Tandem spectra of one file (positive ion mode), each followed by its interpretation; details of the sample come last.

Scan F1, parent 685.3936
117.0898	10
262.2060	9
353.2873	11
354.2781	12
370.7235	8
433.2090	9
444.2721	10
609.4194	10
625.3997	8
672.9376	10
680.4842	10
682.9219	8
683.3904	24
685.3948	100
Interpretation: Tentative composition C34H62KO11+. This ion alone may not settle the call. It comes off at 11.0 min.

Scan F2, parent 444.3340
89.0584	7
121.0609	11
133.0849	9
165.0893	11	C10H13O2+
177.1119	7
209.1196	6
233.1932	7
277.2153	7
315.1810	72	C16H27O6+ (loss of C8H19N)
316.1854	15
427.3059	100	C24H43O6+ (loss of NH3)
428.3087	21
429.3009	7
444.3319	40	C24H46NO6+ precursor
Interpretation: [M+NH4]+ of C24H42O6, probably CC(C)(C)CC(C)(C)c1ccc(OCCOCCOCCOCCOCCO)cc1. It comes off at 11.0 min.
Ranked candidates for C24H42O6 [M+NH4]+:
  CC(C)(C)CC(C)(C)c1ccc(OCCOCCOCCOCCOCCO)cc1 (0.74)
  CCCCCC(C)(C)c1ccc(OCCOCCOCCOCCOCCO)cc1 (0.05)
  not listed (0.21)

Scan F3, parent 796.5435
87.0403	6
89.0573	12
119.0490	3	C8H7O+
133.0850	10	C6H13O3+
135.0812	3	C9H11O+
149.0912	4
165.0947	3
177.1101	5	C8H17O4+
233.1904	11	C16H25O+
277.2214	7
779.5127	15	C40H75O14+ (loss of NH3)
780.5153	4
781.5197	4
796.5420	100	C40H78NO14+ precursor
Interpretation: Tentative composition C40H78NO14+. A better scan would help confirm this. It comes off at 11.0 min.
Ranked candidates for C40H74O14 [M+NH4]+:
  Triton X-100.13, CC(C)(C)CC(C)(C)c1ccc(OCCOCCOCCOCCOCCOCCOCCOCCOCCOCCOCCOCCOCCO)cc1 (0.10)
  CCCCCCCCc1ccc(OCCOCCOCCOCCOCCOCCOCCOCCOCCOCCOCCOCCOCCO)cc1 (0.07)
  not listed (0.83)

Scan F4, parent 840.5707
89.0552	9
133.0848	12	C6H13O3+
135.0775	3
147.0838	4
165.0908	5	C10H13O2+
177.1114	5	C8H17O4+
209.1273	5
233.1885	13	C16H25O+
234.1939	4
277.2185	16
278.2253	3
823.5405	18	C42H79O15+ (loss of NH3)
824.5437	4
840.5679	100	C42H82NO15+ precursor
Interpretation: Ion C42H82NO15+, likely [M+NH4]+ of C42H78O15; structure open. It comes off at 11.0 min.
Ranked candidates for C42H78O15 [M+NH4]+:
  Triton X-100.14, CC(C)(C)CC(C)(C)c1ccc(OCCOCCOCCOCCOCCOCCOCCOCCOCCOCCOCCOCCOCCOCCO)cc1 (0.19)
  CCCCCCCCc1ccc(OCCOCCOCCOCCOCCOCCOCCOCCOCCOCCOCCOCCOCCOCCO)cc1 (0.11)
  not listed (0.70)

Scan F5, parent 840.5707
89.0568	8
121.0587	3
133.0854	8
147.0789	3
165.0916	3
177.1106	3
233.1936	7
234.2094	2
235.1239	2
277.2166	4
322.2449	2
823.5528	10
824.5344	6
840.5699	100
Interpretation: Ion formula C42H82NO15+; adduct and structure open. A better scan would help confirm this. It comes off at 11.0 min.

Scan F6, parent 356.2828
89.0551	6
93.0697	9	C7H9+
117.0725	5
121.0599	20
135.0980	8
165.0887	22
213.1152	6
227.1287	100	C12H19O4+ (loss of C8H19N)
228.1360	21
277.8762	6
309.7715	6
321.0726	7
331.3044	10
351.8589	7
Interpretation: Tentative composition C20H38NO4+. A better scan would help confirm this. It comes off at 11.1 min.

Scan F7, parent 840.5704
89.0566	2
121.0639	2	C8H9O+
133.0825	4
159.1173	1	C12H15+
177.1129	1	C8H17O4+
216.0962	1
233.1914	10	C16H25O+
259.1992	1
277.2163	7	C18H29O2+
303.2400	2
823.5385	9	C42H79O15+ (loss of NH3)
824.5479	6
825.5417	2
840.5710	100
Interpretation: Tentative composition C42H82NO15+. A better scan would help confirm this. It comes off at 11.1 min.
Ranked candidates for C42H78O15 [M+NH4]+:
  CCCCCCCCc1ccc(OCCOCCOCCOCCOCCOCCOCCOCCOCCOCCOCCOCCOCCOCCO)cc1 (0.10)
  Triton X-100.14, CC(C)(C)CC(C)(C)c1ccc(OCCOCCOCCOCCOCCOCCOCCOCCOCCOCCOCCOCCOCCOCCO)cc1 (0.05)
  not listed (0.85)

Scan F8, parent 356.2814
81.0394	6
121.0586	11
133.9708	6
149.1320	8	C11H17+
165.0911	21	C10H13O2+ (loss of C10H25NO2)
166.0971	9
176.1155	6
227.1291	100	C12H19O4+ (loss of C8H19N)
228.1284	12
233.1900	6
295.2836	6
331.3129	8
341.1893	5
354.3185	12
Interpretation: Ion formula C20H38NO4+; adduct and structure open. A better scan would help confirm this. It comes off at 11.1 min.

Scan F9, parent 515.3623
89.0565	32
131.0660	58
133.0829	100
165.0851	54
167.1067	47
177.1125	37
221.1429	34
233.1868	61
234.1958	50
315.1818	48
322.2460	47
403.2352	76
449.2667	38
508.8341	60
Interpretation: Tentative composition C28H51O8+. A better scan would help confirm this. Some main peaks are unassigned, so the spectrum may be mixed. It comes off at 11.1 min.

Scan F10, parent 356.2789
76.9975	12
79.0134	13
93.0286	9
93.0657	9
95.0117	11	C5H3O2+
121.0631	12	C8H9O+
147.0809	13	C10H11O+
165.0900	15	C10H13O2+ (loss of C10H25NO2)
227.1285	100	C12H19O4+ (loss of C8H19N)
253.2457	9
289.8983	11
333.3043	11
354.3046	9
354.3310	15
Interpretation: Tentative composition C20H38NO4+. It comes off at 11.1 min.

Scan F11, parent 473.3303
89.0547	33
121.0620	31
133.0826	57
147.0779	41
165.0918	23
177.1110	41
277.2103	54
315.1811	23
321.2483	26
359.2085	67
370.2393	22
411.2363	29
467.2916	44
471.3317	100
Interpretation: Tentative composition C26H47O7+. What was isolated is the M+2 isotope of that ion. It comes off at 11.2 min.

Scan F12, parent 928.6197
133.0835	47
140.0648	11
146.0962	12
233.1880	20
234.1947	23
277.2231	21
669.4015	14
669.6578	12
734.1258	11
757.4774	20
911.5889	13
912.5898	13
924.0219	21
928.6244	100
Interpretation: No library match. No formula scored well. Neutral losses: NH3 to 911.5889. By mass alone: 146.0962 C10H12N+. It comes off at 11.2 min.

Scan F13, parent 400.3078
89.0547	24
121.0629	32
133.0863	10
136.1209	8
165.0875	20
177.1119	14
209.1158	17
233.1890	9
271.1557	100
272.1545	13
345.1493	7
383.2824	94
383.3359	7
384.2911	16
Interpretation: Ion formula C22H42NO5+; adduct and structure open. A better scan would help confirm this. It comes off at 11.2 min.

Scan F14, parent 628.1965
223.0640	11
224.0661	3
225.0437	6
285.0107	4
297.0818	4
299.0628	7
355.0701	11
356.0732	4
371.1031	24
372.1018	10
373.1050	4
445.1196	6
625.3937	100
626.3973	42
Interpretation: Likely siloxane background ion. A better scan would help confirm this. It comes off at 11.3 min.

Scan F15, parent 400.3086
89.0574	12
93.0506	3
121.0654	8	C8H9O+
133.0859	14
165.0851	6
177.1120	7
209.1176	9	C12H17O3+ (loss of C10H25NO2)
233.1895	6
271.1538	100	C14H23O5+ (loss of C8H19N)
272.1623	8
277.2110	4
383.2823	44
383.3301	5
384.2821	6
Interpretation: [M+NH4]+ of C22H38O5; best candidate, uncertain: Triton X-45(n=4), CC(C)(C)CC(C)(C)c1ccc(OCCOCCOCCOCCO)cc1. Likely class: Benzene and substituted derivatives. A better scan would help confirm this. It comes off at 11.3 min.
Ranked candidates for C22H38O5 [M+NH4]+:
  Triton X-45(n=4), CC(C)(C)CC(C)(C)c1ccc(OCCOCCOCCOCCO)cc1 (0.52)
  not listed (0.48)

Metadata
Source: Citrus sinensis
Mass spectrometer: maXis 4G
Sample metadata: material: leaf; extract: ethanol (100%)
Data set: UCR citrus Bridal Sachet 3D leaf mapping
